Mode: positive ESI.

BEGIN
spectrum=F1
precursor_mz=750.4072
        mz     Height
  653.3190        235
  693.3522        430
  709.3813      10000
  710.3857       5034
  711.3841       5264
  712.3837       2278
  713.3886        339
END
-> Ranked ion formulas (unconfirmed): C39H60NO13+ 0.31. RT 7.9 min.

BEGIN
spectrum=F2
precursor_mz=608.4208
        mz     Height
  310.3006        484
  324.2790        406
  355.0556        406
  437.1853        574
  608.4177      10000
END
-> Best ion formula, uncertain: C31H64NO6P2+. This scan alone may not settle the call. RT 7.9 min.

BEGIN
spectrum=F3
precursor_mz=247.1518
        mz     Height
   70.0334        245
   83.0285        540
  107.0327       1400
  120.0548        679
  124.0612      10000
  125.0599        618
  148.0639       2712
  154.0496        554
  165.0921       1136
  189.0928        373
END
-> No confident match or formula. RT 7.9 min.

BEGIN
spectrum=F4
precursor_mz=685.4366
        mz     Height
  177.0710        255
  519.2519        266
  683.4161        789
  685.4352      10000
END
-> Composition C42H63NaO4P+; not identified further. This ion alone may not settle the call. RT 8.2 min.

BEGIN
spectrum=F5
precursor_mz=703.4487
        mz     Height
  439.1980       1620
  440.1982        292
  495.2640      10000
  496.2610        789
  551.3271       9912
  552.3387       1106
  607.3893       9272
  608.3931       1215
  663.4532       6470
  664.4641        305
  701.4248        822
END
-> Best ion formula, uncertain: C42H65NaO5P+. RT 8.5 min.

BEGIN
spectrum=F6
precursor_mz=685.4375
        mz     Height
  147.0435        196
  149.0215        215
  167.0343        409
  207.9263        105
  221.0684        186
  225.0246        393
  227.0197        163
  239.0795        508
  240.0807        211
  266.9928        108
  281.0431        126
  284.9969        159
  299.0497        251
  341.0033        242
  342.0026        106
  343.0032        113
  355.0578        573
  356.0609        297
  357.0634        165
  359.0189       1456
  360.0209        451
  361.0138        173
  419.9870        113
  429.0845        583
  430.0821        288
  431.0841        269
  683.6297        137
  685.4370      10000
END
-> Best ion formula, uncertain: C42H63NaO4P+. This ion alone may not settle the call. RT 8.8 min.

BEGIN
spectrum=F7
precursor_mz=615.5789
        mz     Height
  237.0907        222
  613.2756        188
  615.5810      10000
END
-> Best ion formula, uncertain: C38H76N2NaO2+. This scan alone may not settle the call. RT 8.9 min.

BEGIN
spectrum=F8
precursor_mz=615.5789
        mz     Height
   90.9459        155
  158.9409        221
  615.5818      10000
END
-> Best ion formula, uncertain: C38H76N2NaO2+. This scan alone may not settle the call. RT 8.9 min.

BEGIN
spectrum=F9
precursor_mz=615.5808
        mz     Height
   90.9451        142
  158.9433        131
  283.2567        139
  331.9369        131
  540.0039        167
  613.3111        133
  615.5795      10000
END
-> Best ion formula, uncertain: C38H76N2NaO2+. This scan alone may not settle the call. RT 9.0 min.

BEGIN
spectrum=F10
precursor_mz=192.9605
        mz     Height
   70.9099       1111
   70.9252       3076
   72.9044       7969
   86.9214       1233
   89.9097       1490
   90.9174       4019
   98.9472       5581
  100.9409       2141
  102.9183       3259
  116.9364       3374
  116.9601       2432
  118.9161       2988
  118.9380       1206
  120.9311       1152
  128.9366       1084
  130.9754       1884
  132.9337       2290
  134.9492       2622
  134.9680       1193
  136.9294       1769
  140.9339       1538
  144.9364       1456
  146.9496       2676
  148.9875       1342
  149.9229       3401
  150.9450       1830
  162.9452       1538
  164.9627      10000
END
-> Likely inorganic or metal-containing ion. RT 9.5 min.

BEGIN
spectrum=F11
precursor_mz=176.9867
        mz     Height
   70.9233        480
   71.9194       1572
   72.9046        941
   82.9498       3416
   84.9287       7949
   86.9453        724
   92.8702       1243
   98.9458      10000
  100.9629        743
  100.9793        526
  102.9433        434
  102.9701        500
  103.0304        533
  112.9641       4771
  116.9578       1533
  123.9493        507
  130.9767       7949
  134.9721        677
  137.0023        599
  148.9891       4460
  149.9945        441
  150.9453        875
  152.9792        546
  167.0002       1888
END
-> Likely inorganic or metal-containing ion. RT 9.5 min.

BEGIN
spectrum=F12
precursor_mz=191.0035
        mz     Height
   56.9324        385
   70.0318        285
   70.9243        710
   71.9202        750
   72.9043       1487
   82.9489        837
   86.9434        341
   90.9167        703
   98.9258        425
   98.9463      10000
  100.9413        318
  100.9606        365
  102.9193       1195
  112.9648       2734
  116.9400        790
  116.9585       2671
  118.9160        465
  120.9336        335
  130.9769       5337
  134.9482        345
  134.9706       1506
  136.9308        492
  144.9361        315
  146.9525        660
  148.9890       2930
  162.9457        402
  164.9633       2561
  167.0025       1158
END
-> Likely inorganic or metal-containing ion. RT 9.6 min.

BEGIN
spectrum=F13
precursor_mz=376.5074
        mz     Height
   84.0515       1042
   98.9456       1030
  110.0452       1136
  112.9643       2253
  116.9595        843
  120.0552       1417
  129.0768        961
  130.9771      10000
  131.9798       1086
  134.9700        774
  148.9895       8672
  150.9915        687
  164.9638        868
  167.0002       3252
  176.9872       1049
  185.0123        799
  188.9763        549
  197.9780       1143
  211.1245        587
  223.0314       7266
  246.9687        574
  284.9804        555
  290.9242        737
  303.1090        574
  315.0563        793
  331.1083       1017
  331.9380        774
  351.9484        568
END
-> Likely inorganic or metal-containing ion. This scan alone may not settle the call. RT 9.6 min.

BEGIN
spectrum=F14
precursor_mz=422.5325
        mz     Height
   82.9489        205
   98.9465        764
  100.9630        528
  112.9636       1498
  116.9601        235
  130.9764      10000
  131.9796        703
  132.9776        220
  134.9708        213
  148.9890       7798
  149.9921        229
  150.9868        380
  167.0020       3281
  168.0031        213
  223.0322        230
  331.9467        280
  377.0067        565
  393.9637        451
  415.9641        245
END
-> Likely inorganic or metal-containing ion. RT 9.6 min.

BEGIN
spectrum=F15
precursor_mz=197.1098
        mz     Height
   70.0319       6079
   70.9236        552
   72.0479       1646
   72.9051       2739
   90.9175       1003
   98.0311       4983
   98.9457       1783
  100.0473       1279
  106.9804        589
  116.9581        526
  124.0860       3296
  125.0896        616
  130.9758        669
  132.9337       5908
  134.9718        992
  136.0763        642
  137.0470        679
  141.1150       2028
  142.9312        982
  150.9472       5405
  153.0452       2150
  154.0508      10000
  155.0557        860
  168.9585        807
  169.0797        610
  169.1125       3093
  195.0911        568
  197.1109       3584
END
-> Likely inorganic or metal-containing ion. This scan alone may not settle the call. RT 9.7 min.

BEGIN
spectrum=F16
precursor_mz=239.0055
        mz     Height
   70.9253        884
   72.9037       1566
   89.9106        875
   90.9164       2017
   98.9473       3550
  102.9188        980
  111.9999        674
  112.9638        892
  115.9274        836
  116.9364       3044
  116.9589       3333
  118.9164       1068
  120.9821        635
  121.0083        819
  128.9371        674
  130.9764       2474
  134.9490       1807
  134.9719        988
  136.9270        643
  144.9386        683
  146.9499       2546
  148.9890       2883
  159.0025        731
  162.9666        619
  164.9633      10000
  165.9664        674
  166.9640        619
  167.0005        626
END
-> Likely inorganic or metal-containing ion. RT 10.0 min.

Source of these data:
Source given for the study: Skin microbe isolates
Acquired on: impact HD
Study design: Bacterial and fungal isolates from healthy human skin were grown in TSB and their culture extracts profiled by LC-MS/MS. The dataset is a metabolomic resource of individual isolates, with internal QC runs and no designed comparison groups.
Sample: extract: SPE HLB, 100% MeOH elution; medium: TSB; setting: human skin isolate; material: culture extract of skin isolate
Title: Human Skin Microbiome Isolates
MassIVE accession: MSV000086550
